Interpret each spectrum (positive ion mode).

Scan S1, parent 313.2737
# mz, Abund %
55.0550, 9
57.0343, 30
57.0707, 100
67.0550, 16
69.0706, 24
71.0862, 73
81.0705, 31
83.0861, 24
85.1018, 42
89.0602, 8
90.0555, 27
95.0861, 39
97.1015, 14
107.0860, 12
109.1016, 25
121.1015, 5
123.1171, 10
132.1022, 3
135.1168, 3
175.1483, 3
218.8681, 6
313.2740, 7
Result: Small ions: 123.1171 C9H15+, 109.1016 C8H13+, 107.0860 C8H11+, 97.1015 C7H13+, 95.0861 C7H11+, 90.0555 C3H8NO2+, 89.0602 C4H9O2+, 85.1018 C6H13+, 83.0861 C6H11+, 81.0705 C6H9+, 71.0862 C5H11+, 69.0706 C5H9+, 67.0550 C5H7+. No formula scored well. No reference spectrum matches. Observed at 7.3 min.

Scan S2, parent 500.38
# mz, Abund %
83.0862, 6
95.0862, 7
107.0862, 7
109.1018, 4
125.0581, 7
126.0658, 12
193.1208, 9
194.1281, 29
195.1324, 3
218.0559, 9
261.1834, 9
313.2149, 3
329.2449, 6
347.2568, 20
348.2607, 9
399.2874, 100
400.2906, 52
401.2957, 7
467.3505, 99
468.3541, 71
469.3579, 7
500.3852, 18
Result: Small ions: 107.0862 C8H11+, 95.0862 C7H11+, 83.0862 C6H11+. No formula scored well. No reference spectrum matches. Observed at 7.4 min.

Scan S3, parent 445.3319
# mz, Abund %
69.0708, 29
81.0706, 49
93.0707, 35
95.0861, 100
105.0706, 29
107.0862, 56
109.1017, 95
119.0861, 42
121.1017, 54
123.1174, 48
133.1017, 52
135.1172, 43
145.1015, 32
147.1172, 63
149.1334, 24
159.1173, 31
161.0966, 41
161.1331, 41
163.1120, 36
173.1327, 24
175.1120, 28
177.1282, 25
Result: Small ions: 173.1327 C13H17+, 163.1120 C11H15O+, 161.1331 C12H17+, 159.1173 C12H15+, 145.1015 C11H13+, 123.1174 C9H15+, 119.0861 C9H11+, 109.1017 C8H13+, 107.0862 C8H11+, 105.0706 C8H9+, 95.0861 C7H11+, 81.0706 C6H9+. No formula scored well. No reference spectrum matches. Observed at 7.4 min.

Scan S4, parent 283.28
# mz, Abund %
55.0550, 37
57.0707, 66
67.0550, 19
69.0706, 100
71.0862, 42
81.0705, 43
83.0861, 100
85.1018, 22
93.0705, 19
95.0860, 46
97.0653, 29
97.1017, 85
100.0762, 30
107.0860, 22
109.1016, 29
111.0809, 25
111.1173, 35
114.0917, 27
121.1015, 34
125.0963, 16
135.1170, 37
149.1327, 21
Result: Small ions: 83.0861 C6H11+, 81.0705 C6H9+, 71.0862 C5H11+, 69.0706 C5H9+. No formula scored well. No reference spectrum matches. Observed at 7.4 min.

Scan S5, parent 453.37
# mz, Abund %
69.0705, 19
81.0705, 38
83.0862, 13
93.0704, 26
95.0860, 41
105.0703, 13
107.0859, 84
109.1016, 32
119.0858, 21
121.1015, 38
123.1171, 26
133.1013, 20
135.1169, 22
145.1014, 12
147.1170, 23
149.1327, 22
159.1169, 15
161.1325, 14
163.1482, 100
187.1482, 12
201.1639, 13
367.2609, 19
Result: Small ions: 163.1482 C12H19+, 161.1325 C12H17+, 159.1169 C12H15+, 149.1327 C11H17+, 145.1014 C11H13+, 123.1171 C9H15+, 119.0858 C9H11+, 109.1016 C8H13+, 107.0859 C8H11+, 105.0703 C8H9+, 95.0860 C7H11+, 93.0704 C7H9+, 83.0862 C6H11+, 81.0705 C6H9+, 69.0705 C5H9+. No formula scored well. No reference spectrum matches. Observed at 7.3 min.

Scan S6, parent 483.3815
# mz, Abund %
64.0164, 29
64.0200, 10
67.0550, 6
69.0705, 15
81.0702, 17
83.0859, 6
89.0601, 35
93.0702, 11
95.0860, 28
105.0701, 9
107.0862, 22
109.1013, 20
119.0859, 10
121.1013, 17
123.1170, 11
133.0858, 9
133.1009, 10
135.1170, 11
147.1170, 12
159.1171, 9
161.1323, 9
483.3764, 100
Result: Small ions: 161.1323 C12H17+, 159.1171 C12H15+, 123.1170 C9H15+, 119.0859 C9H11+, 109.1013 C8H13+, 107.0862 C8H11+, 105.0701 C8H9+, 95.0860 C7H11+, 93.0702 C7H9+, 89.0601 C4H9O2+, 83.0859 C6H11+, 81.0702 C6H9+, 69.0705 C5H9+, 67.0550 C5H7+. No formula scored well. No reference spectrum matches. Observed at 7.3 min.

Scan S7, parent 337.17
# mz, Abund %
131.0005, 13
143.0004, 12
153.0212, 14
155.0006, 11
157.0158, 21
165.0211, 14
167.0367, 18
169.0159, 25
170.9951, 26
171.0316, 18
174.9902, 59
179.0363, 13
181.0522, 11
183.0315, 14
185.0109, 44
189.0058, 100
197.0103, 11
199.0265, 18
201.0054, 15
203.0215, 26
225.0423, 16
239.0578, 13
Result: Probably not a sample metabolite as such: nickel adduct ion, NiC15H35O2S+. Observed at 7.4 min.

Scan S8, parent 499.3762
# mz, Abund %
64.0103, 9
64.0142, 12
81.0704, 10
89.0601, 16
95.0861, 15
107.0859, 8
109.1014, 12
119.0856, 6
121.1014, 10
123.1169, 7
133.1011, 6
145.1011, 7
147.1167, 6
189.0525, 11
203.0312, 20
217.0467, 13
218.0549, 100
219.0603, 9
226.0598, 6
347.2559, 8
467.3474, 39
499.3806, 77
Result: Small ions: 145.1011 C11H13+, 123.1169 C9H15+, 119.0856 C9H11+, 109.1014 C8H13+, 107.0859 C8H11+, 95.0861 C7H11+, 89.0601 C4H9O2+, 81.0704 C6H9+. No formula scored well. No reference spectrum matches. Observed at 7.4 min.

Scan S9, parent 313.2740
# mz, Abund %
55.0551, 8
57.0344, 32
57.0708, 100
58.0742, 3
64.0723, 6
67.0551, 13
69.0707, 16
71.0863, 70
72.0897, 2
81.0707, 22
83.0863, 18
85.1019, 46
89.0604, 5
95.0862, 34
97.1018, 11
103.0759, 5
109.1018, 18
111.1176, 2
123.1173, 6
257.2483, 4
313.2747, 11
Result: Small ions: 123.1173 C9H15+, 109.1018 C8H13+, 103.0759 C5H11O2+, 97.1018 C7H13+, 95.0862 C7H11+, 89.0604 C4H9O2+, 85.1019 C6H13+, 83.0863 C6H11+. No formula scored well. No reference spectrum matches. Observed at 7.4 min.

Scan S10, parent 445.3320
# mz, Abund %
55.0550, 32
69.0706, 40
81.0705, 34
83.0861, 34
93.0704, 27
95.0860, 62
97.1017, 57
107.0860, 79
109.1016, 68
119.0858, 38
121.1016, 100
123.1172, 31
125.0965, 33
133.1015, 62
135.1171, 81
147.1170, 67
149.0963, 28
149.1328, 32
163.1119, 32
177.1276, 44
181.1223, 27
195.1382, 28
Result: Small ions: 163.1119 C11H15O+, 149.1328 C11H17+, 149.0963 C10H13O+, 125.0965 C8H13O+, 123.1172 C9H15+, 119.0858 C9H11+, 109.1016 C8H13+, 107.0860 C8H11+, 97.1017 C7H13+, 95.0860 C7H11+, 93.0704 C7H9+, 83.0861 C6H11+, 81.0705 C6H9+, 69.0706 C5H9+. No formula scored well. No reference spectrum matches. Observed at 7.3 min.

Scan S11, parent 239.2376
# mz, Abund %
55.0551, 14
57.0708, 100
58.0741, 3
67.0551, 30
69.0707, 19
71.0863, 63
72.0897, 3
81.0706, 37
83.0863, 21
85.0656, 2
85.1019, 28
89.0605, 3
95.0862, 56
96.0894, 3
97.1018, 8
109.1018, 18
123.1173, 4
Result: Small ions: 109.1018 C8H13+, 97.1018 C7H13+, 95.0862 C7H11+, 85.1019 C6H13+, 83.0863 C6H11+, 81.0706 C6H9+. No formula scored well. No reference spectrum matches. Observed at 7.4 min.

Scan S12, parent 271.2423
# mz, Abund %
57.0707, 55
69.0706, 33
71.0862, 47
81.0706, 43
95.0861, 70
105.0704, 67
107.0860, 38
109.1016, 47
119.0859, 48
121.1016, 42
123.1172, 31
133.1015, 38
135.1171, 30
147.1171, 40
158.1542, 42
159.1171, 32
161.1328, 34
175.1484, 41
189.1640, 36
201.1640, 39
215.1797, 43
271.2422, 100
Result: Small ions: 161.1328 C12H17+, 159.1171 C12H15+, 123.1172 C9H15+, 119.0859 C9H11+, 109.1016 C8H13+, 107.0860 C8H11+, 105.0704 C8H9+, 95.0861 C7H11+, 81.0706 C6H9+, 71.0862 C5H11+, 69.0706 C5H9+. No formula scored well. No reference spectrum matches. Observed at 7.3 min.

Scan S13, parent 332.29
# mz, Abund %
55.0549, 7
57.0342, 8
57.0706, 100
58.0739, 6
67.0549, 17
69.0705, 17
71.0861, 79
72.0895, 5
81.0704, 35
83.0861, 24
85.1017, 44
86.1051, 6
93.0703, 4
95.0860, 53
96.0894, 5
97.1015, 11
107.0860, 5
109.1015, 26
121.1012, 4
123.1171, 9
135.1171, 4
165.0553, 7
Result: Small ions: 123.1171 C9H15+, 109.1015 C8H13+, 107.0860 C8H11+, 97.1015 C7H13+, 95.0860 C7H11+, 85.1017 C6H13+, 83.0861 C6H11+, 81.0704 C6H9+, 71.0861 C5H11+, 69.0705 C5H9+, 67.0549 C5H7+, 55.0549 C4H7+. No formula scored well. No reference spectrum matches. Observed at 7.3 min.

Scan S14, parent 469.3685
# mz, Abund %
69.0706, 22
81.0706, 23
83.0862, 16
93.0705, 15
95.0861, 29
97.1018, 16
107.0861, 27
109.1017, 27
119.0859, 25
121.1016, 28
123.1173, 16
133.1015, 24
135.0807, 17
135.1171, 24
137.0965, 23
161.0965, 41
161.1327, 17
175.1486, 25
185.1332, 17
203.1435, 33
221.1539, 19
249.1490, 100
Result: Small ions: 161.1327 C12H17+, 137.0965 C9H13O+, 135.0807 C9H11O+, 123.1173 C9H15+, 119.0859 C9H11+, 109.1017 C8H13+, 107.0861 C8H11+, 97.1018 C7H13+, 95.0861 C7H11+, 93.0705 C7H9+, 83.0862 C6H11+, 81.0706 C6H9+, 69.0706 C5H9+. No formula scored well. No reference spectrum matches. Observed at 7.3 min.

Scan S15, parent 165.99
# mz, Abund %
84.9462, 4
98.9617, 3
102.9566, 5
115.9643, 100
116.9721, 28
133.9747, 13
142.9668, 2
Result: Reads as inorganic or metal-containing ion. Observed at 7.3 min.

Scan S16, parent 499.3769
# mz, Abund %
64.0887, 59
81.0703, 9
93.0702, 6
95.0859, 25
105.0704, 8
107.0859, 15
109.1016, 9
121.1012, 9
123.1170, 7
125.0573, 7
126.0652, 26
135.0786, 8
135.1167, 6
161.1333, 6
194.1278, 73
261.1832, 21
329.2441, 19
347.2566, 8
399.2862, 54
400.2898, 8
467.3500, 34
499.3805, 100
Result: Small ions: 161.1333 C12H17+, 123.1170 C9H15+, 109.1016 C8H13+, 107.0859 C8H11+, 105.0704 C8H9+, 95.0859 C7H11+, 93.0702 C7H9+, 81.0703 C6H9+. No formula scored well. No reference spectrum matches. Observed at 7.4 min.

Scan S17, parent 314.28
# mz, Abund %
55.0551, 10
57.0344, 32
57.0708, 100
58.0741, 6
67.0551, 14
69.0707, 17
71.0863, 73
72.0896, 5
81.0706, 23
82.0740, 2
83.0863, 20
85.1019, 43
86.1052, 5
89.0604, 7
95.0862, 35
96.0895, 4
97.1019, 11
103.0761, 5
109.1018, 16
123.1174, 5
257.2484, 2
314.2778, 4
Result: Small ions: 109.1018 C8H13+, 103.0761 C5H11O2+, 97.1019 C7H13+, 95.0862 C7H11+, 89.0604 C4H9O2+, 85.1019 C6H13+, 83.0863 C6H11+, 81.0706 C6H9+. No formula scored well. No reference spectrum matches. Observed at 7.4 min.

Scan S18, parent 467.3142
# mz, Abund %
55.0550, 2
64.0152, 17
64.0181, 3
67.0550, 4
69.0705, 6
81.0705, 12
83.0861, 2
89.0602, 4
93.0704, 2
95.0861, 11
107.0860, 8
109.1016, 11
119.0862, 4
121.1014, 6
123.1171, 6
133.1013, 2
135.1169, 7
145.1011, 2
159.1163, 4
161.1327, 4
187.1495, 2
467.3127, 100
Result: Small ions: 161.1327 C12H17+, 145.1011 C11H13+, 123.1171 C9H15+, 119.0862 C9H11+, 109.1016 C8H13+, 107.0860 C8H11+, 95.0861 C7H11+, 93.0704 C7H9+, 89.0602 C4H9O2+, 83.0861 C6H11+, 81.0705 C6H9+, 69.0705 C5H9+, 67.0550 C5H7+, 64.0181 C4H2N+. No formula scored well. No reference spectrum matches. Observed at 7.4 min.

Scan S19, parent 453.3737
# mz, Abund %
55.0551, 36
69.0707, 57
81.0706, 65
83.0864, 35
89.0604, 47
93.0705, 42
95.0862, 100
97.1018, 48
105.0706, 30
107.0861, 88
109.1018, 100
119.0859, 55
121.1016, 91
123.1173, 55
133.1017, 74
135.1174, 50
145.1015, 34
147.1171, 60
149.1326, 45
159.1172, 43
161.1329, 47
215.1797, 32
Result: Small ions: 161.1329 C12H17+, 159.1172 C12H15+, 149.1326 C11H17+, 145.1015 C11H13+, 123.1173 C9H15+, 119.0859 C9H11+, 109.1018 C8H13+, 107.0861 C8H11+, 105.0706 C8H9+, 97.1018 C7H13+, 95.0862 C7H11+, 93.0705 C7H9+, 89.0604 C4H9O2+, 81.0706 C6H9+. No formula scored well. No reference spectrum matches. Observed at 7.4 min.

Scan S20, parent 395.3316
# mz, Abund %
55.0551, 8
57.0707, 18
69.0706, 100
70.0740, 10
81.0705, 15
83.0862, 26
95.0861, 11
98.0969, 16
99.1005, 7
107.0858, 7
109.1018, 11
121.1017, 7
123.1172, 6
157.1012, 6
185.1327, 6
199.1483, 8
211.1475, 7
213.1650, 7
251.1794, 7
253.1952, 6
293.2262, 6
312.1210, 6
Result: Small ions: 157.1012 C12H13+, 123.1172 C9H15+, 109.1018 C8H13+, 107.0858 C8H11+, 98.0969 C6H12N+, 95.0861 C7H11+, 83.0862 C6H11+, 81.0705 C6H9+, 69.0706 C5H9+. No formula scored well. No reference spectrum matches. Observed at 7.4 min.

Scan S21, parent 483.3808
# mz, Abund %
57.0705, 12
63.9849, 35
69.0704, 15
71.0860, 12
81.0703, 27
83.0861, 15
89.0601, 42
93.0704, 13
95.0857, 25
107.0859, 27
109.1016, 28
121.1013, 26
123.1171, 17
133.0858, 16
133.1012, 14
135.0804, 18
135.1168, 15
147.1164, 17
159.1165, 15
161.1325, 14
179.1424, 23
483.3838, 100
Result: Small ions: 161.1325 C12H17+, 159.1165 C12H15+, 135.0804 C9H11O+, 123.1171 C9H15+, 109.1016 C8H13+, 107.0859 C8H11+, 95.0857 C7H11+, 93.0704 C7H9+, 89.0601 C4H9O2+, 83.0861 C6H11+, 81.0703 C6H9+, 71.0860 C5H11+, 69.0704 C5H9+, 57.0705 C4H9+. No formula scored well. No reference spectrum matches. Observed at 7.4 min.

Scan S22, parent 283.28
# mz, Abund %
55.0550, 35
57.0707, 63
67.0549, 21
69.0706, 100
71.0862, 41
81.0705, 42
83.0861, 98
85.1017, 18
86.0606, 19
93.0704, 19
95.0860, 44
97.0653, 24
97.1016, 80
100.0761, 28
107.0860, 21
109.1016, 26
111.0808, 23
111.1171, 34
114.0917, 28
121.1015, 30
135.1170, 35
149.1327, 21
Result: Small ions: 83.0861 C6H11+, 81.0705 C6H9+, 71.0862 C5H11+, 69.0706 C5H9+, 67.0549 C5H7+. No formula scored well. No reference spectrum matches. Observed at 7.3 min.

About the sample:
Organism: Euphorbiaceae
Mass spectrometer: Q-Exactive Plus
Preparation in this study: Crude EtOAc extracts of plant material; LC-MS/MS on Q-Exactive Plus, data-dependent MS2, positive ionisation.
Material: plant crude extract
Extract: ethyl acetate
Setting: New Caledonia
Method: Q-Exactive Plus, ddMS2, positive mode
Study: New Caledonian Euphorbiaceae part2
